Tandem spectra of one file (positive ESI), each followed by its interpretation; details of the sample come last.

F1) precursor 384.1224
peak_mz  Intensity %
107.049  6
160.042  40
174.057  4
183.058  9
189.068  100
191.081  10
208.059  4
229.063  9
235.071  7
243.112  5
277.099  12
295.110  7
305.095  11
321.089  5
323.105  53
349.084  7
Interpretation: [M+H]+ of C16H21N3O6S; a weak lead is amoxicilloic acid, CC1(C)SC(C(NC(=O)C(N)c2ccc(O)cc2)C(=O)O)NC1C(=O)O or something close to it. Likely class: Carboxylic acids and derivatives. RT = 1.3 min.
Ranked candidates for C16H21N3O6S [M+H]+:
- amoxicilloic acid, CC1(C)SC(C(NC(=O)C(N)c2ccc(O)cc2)C(=O)O)NC1C(=O)O 0.52
- CC(C)(S)C(N=CC(NC(=O)C(N)c1ccc(O)cc1)C(=O)O)C(=O)O 0.05
- other 0.43

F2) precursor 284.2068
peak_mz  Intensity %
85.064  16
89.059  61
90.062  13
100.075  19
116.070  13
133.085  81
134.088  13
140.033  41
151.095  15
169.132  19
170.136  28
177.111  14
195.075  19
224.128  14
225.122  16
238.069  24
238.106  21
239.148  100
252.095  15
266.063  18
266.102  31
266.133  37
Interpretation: Losses from the precursor: C2H7N to 239.148. Ion formula C12H30NO6+; adduct and structure open. This scan alone may not settle the call. RT = 1.3 min

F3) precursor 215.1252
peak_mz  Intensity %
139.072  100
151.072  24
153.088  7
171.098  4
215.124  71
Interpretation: [M+H]+ of C7H14N6O2; a weak lead is 2-N,4-N-bis(methoxymethyl)-1,3,5-triazine-2,4,6-triamine, COCNc1nc(N)nc(NCOC)n1 or something close to it. RT = 1.3 min.
Ranked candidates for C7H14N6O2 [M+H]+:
- 2-N,2-N-bis(methoxymethyl)-1,3,5-triazine-2,4,6-triamine, COCN(COC)c1nc(N)nc(N)n1 0.30
- 2-N,4-N-bis(methoxymethyl)-1,3,5-triazine-2,4,6-triamine, COCNc1nc(N)nc(NCOC)n1 0.30
- other 0.40

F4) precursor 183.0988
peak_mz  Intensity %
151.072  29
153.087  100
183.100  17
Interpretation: Losses from the precursor: CH2O to 153.087, CH4O to 151.072. Best ion formula, uncertain: C6H11N6O+. The call may need more than this one scan. RT = 1.3 min

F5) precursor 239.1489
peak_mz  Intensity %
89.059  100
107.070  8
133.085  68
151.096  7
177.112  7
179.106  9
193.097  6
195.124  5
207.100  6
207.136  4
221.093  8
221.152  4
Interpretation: Low-mass fragments fit 151.096 C6H15O4+, 133.085 C6H13O3+, 107.070 C4H11O3+, 89.059 C4H9O2+. Candidate ion formulas, none certain: C10H23O6+ 0.59. Top candidate: [M+H]+ of C10H22O6. RT = 1.3 min

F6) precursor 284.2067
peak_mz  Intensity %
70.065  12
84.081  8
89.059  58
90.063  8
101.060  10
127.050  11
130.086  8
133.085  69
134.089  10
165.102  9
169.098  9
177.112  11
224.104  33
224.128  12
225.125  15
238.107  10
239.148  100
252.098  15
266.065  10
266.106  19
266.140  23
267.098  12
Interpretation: Losses from the precursor: C2H7N to 239.148. Ion C12H30NO6+, likely [M+NH4]+ of C12H26O6; structure open. Likely class: Organooxygen compounds. This scan alone may not settle the call. RT = 1.4 min.
Ranked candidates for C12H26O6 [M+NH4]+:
- 3,6,9,12,15-Pentaoxaheptadecan-1-ol, CCOCCOCCOCCOCCOCCO 0.49
- other 0.51

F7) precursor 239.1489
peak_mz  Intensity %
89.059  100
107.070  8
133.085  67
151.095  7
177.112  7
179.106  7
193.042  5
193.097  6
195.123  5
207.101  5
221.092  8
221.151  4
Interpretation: Low-mass fragments fit 133.085 C6H13O3+, 107.070 C4H11O3+, 89.059 C4H9O2+. Candidate ion formulas, none certain: C10H23O6+ 0.85. Top candidate: [M+H]+ of C10H22O6. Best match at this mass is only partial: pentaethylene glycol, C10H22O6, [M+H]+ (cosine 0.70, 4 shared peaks). RT = 1.4 min

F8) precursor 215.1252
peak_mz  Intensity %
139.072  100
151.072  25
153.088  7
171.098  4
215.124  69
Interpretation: [M+H]+ of C7H14N6O2; a weak lead is 2-N,4-N-bis(methoxymethyl)-1,3,5-triazine-2,4,6-triamine, COCNc1nc(N)nc(NCOC)n1 or something close to it. RT = 1.5 min.
Ranked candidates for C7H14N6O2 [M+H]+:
- 2-N,2-N-bis(methoxymethyl)-1,3,5-triazine-2,4,6-triamine, COCN(COC)c1nc(N)nc(N)n1 0.30
- 2-N,4-N-bis(methoxymethyl)-1,3,5-triazine-2,4,6-triamine, COCNc1nc(N)nc(NCOC)n1 0.30
- other 0.40

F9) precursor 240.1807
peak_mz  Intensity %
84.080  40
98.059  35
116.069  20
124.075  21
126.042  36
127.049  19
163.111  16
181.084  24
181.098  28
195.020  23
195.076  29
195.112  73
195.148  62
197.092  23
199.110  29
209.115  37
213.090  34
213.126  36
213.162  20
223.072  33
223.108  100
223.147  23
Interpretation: Ion formula C10H26NO5+; adduct and structure open. This scan alone may not settle the call. Some main peaks are unassigned, so the spectrum may be mixed. RT = 1.5 min

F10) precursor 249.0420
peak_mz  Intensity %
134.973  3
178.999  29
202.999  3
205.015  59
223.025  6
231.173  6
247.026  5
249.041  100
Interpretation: Likely iron adduct ion: FeC8H17O5+. RT = 1.6 min

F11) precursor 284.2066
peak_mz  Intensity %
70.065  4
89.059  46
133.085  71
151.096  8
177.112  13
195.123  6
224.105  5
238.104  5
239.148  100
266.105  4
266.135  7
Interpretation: Losses from the precursor: C2H7N to 239.148. Ion C12H30NO6+, likely [M+NH4]+ of C12H26O6; structure open. Likely class: Organooxygen compounds. RT = 1.7 min.
Ranked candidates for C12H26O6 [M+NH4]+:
- 3,6,9,12,15-Pentaoxaheptadecan-1-ol, CCOCCOCCOCCOCCOCCO 0.41
- other 0.59

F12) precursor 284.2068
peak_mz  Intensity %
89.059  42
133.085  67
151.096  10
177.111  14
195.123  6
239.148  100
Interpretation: Losses from the precursor: C2H7N to 239.148. Tentatively 3,6,9,12,15-Pentaoxaheptadecan-1-ol, CCOCCOCCOCCOCCOCCO (C12H26O6, [M+NH4]+). Likely class: Organooxygen compounds. RT = 1.7 min.
Ranked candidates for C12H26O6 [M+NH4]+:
- 3,6,9,12,15-Pentaoxaheptadecan-1-ol, CCOCCOCCOCCOCCOCCO 0.54
- other 0.46

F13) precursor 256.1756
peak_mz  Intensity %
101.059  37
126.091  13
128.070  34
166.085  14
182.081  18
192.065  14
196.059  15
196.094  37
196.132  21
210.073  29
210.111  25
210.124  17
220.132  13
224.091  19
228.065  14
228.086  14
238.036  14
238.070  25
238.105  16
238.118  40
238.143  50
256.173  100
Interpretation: Best ion formula, uncertain: C10H26NO6+. Another ion of the same compound would help confirm this. RT = 1.8 min

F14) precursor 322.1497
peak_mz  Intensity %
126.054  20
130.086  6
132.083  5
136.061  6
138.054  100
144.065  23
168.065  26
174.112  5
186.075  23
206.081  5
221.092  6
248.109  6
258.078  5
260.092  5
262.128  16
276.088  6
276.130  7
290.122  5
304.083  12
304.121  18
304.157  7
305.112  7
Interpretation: Losses from the precursor: C2H4O2 to 262.128. Best ion formula, uncertain: C13H24NO8+. RT = 1.9 min.
Ranked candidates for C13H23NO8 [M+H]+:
- CC(=O)NC1C(OCCCCC(=O)O)OC(CO)C(O)C1O 0.10
- other 0.90

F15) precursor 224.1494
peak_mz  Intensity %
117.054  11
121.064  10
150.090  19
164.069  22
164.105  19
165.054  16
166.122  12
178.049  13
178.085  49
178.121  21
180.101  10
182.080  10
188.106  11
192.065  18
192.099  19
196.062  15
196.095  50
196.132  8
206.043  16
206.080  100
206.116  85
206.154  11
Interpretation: Low-mass fragments fit 166.122 C10H16NO+, 150.090 C9H12NO+. RT = 1.9 min

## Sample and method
Source given for the study: environmental samples
Mass spectrometer: LTQ Orbitrap Elite
Material: seawater or river water
Setting: river water (Tijuana River)
Latitude and longitude as deposited: 32.55 N, 117.08 W
Method: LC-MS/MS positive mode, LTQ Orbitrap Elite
Site: Tijuana River
Extract: PPL solid-phase extraction
Data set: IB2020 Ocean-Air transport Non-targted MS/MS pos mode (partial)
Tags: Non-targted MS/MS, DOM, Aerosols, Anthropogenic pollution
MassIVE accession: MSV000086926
